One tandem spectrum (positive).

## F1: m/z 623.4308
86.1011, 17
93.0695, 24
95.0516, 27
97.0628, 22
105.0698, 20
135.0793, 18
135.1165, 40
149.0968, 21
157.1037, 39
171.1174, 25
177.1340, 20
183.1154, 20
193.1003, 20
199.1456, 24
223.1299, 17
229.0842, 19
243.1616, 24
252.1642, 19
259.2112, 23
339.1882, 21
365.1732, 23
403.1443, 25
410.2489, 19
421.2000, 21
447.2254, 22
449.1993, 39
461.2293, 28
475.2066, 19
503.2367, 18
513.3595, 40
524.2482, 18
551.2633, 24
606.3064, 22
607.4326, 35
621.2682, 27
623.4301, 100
Tentative composition C39H59O6+. Some main peaks are unassigned, so the spectrum may be mixed. Retention time: 9.0 min.

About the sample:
Source: Citrus sinensis
Acquired on: maXis 4G
Preparation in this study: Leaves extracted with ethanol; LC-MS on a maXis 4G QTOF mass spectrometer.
Method: maXis 4G LC-MS
Extract: ethanol
Material: leaf
Project: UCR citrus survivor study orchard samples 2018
